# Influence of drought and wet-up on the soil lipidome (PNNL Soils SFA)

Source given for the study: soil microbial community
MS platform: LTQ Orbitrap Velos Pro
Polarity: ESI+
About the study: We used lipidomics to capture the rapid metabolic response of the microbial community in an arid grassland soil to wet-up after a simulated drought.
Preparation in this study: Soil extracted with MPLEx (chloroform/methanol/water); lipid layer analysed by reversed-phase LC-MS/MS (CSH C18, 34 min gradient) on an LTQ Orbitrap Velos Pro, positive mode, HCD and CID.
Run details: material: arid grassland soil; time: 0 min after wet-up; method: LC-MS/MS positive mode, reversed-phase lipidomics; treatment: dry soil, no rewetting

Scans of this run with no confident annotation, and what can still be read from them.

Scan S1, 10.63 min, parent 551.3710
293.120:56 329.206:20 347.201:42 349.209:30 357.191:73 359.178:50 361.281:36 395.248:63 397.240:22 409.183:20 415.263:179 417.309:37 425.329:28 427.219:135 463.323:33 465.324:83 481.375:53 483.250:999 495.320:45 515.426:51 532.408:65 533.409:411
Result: Ion formula probably C35H51O5+. This scan alone may not settle the call. Much of the strong signal is not assigned to this ion.

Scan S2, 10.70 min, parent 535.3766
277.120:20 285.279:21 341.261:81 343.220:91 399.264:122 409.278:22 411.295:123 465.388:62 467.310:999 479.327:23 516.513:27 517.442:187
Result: Ion formula probably C35H51O4+. This scan alone may not settle the call. Much of the strong signal is not assigned to this ion.

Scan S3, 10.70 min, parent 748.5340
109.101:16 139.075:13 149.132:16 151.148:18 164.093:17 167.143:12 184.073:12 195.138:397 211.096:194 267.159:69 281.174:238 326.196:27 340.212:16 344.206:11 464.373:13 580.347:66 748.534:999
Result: Ranked ion formulas (unconfirmed): C43H74NO9+, score 0.89. The first would be C43H73NO9 as [M+H]+. Assuming C43H74NO9+: fragment formulas: 580.347 C31H50NO9+, 326.196 C17H28NO5+, 281.174 C16H25O4+, 267.159 C15H23O4+, 211.096 C11H15O4+, 195.138 C12H19O2+, 151.148 C11H19+.

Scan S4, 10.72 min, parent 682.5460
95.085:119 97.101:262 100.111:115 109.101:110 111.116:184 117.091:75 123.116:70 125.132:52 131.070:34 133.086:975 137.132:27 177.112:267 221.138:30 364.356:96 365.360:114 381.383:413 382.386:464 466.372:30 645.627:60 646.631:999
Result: Reads as inorganic or metal-containing ion. This scan alone may not settle the call.

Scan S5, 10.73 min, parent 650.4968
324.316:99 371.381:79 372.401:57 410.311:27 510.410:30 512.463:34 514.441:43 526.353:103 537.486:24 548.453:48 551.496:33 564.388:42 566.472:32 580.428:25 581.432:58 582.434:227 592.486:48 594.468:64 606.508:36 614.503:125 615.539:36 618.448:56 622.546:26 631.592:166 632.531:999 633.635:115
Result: Ion formula probably C38H68NO7+.

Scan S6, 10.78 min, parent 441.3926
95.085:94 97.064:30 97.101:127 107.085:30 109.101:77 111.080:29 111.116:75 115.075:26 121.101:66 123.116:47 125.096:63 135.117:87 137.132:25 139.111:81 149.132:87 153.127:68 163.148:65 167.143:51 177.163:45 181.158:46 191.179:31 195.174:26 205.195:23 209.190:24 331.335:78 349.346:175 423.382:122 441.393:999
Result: A weak lead: MG 24:1, C27H52O4, [M+H]+.
Fragment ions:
- 95.085 = C7H11+
- 97.064 = C6H9O+
- 97.101 = C7H13+
- 107.085 = C8H11+
- 109.101 = C8H13+
- 111.080 = C7H11O+
- 111.116 = C8H15+
- 115.075 = C6H11O2+
- 121.101 = C9H13+
- 123.116 = C9H15+
- 125.096 = C8H13O+
- 135.117 = C10H15+
- 137.132 = C10H17+
- 139.111 = C9H15O+
- 149.132 = C11H17+
- 153.127 = C10H17O+
- 163.148 = C12H19+
- 167.143 = C11H19O+
- 177.163 = C13H21+
- 181.158 = C12H21O+
- 191.179 = C14H23+
- 195.174 = C13H23O+
- 205.195 = C15H25+
- 209.190 = C14H25O+
- 331.335 = C24H43+
- 349.346 = C24H45O+ (C3H8O3 lost)
- 423.382 = C27H51O3+ (H2O lost)
- 441.393 = C27H53O4+ precursor

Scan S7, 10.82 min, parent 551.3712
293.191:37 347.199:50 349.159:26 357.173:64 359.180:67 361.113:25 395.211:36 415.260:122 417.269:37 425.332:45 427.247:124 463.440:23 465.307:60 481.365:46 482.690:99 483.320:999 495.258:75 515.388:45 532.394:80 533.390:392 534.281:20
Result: Ion formula probably C35H51O5+. This scan alone may not settle the call. Much of the strong signal is not assigned to this ion.

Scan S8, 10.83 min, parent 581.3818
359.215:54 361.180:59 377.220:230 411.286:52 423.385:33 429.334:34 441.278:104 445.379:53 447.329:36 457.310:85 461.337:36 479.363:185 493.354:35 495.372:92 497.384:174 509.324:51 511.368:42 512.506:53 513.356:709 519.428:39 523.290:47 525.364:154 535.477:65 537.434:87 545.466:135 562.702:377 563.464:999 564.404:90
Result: Ion formula probably C36H53O6+. This scan alone may not settle the call. Much of the strong signal is not assigned to this ion.

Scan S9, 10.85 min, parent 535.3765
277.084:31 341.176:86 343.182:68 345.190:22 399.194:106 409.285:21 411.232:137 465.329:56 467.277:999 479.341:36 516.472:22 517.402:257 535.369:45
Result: Ion formula probably C35H51O4+. This scan alone may not settle the call. Much of the strong signal is not assigned to this ion.

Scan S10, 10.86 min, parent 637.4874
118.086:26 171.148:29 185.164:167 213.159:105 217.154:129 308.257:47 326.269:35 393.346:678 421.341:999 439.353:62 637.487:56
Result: Ranked ion formulas (unconfirmed): C35H65N4O6+, score 0.12.

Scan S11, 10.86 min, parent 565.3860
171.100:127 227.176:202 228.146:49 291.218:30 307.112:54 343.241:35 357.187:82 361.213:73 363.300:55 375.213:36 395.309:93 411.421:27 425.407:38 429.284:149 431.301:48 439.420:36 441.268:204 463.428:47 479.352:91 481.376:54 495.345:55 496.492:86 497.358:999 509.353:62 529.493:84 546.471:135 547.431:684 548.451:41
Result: Ion formula probably C36H53O5+. This scan alone may not settle the call. Much of the strong signal is not assigned to this ion.

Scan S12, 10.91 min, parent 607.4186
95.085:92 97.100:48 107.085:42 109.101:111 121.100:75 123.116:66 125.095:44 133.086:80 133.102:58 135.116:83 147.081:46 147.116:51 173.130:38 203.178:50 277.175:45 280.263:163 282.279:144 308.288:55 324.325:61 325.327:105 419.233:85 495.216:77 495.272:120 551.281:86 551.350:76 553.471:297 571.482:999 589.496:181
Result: Ion formula probably C35H59O8+. This scan alone may not settle the call. Much of the strong signal is not assigned to this ion.

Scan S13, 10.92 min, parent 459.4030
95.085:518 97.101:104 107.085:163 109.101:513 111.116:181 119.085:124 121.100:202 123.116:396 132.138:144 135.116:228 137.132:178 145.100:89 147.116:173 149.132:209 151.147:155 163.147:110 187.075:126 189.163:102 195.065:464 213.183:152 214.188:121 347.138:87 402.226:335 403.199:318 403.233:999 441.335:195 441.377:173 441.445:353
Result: Ion formula probably C27H55O5+. This scan alone may not settle the call.

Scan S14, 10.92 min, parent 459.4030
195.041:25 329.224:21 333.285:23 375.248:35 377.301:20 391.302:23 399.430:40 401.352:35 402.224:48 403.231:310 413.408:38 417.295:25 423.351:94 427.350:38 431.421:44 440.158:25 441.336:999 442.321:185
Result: Ion formula probably C27H55O5+. This scan alone may not settle the call. Much of the strong signal is not assigned to this ion.

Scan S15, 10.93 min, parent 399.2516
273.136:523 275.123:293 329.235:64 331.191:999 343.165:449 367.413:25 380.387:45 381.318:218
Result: Composition C25H35O4+; not identified further. This scan alone may not settle the call. Much of the strong signal is not assigned to this ion.

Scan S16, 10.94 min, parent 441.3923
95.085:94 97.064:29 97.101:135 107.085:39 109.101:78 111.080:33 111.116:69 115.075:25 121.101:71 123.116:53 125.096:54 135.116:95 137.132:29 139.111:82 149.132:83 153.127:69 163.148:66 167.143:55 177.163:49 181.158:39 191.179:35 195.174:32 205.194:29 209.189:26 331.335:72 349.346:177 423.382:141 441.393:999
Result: A weak lead: MG 24:1, C27H52O4, [M+H]+.
Fragment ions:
- 95.085 = C7H11+
- 97.064 = C6H9O+
- 97.101 = C7H13+
- 107.085 = C8H11+
- 109.101 = C8H13+
- 111.080 = C7H11O+
- 111.116 = C8H15+
- 115.075 = C6H11O2+
- 121.101 = C9H13+
- 123.116 = C9H15+
- 125.096 = C8H13O+
- 135.116 = C10H15+
- 137.132 = C10H17+
- 139.111 = C9H15O+
- 149.132 = C11H17+
- 153.127 = C10H17O+
- 163.148 = C12H19+
- 167.143 = C11H19O+
- 177.163 = C13H21+
- 181.158 = C12H21O+
- 191.179 = C14H23+
- 195.174 = C13H23O+
- 205.194 = C15H25+
- 209.189 = C14H25O+
- 331.335 = C24H43+
- 349.346 = C24H45O+ (C3H8O3 lost)
- 423.382 = C27H51O3+ (H2O lost)
- 441.393 = C27H53O4+ precursor

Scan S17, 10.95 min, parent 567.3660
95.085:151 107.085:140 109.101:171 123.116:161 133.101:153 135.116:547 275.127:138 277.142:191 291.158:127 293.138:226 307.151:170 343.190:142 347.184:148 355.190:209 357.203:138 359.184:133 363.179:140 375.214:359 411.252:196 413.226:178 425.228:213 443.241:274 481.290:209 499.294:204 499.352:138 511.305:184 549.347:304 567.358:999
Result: Precursor loses C4H8 to 511.305. Small ions: 135.116 C10H15+, 133.101 C10H13+, 123.116 C9H15+, 109.101 C8H13+, 107.085 C8H11+, 95.085 C7H11+.

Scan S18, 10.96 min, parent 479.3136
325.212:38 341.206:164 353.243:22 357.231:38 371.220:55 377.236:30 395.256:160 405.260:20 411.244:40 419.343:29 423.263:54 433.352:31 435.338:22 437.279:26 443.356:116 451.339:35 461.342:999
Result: Ion formula probably C31H43O4+. Another ion of the same compound would help confirm this. Much of the strong signal is not assigned to this ion.

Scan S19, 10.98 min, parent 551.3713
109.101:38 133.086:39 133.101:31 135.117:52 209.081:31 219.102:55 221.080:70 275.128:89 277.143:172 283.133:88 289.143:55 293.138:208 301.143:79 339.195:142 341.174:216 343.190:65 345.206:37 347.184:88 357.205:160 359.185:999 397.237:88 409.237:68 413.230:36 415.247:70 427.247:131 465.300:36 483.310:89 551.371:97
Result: Ion C35H51O5+, likely [M+H]+ of C35H50O5; structure open.
Fragment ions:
- 135.117 = C10H15+
- 219.102 = C13H15O3+
- 221.080 = C12H13O4+
- 275.128 = C16H19O4+
- 277.143 = C16H21O4+
- 283.133 = C18H19O3+
- 289.143 = C17H21O4+
- 293.138 = C16H21O5+
- 301.143 = C18H21O4+
- 339.195 = C22H27O3+
- 341.174 = C21H25O4+
- 343.190 = C21H27O4+
- 347.184 = C20H27O5+
- 357.205 = C22H29O4+
- 359.185 = C21H27O5+
- 397.237 = C25H33O4+
- 409.237 = C26H33O4+
- 415.247 = C25H35O5+
- 427.247 = C26H35O5+
- 483.310 = C30H43O5+ (C5H8 lost)
- 551.371 = C35H51O5+ precursor
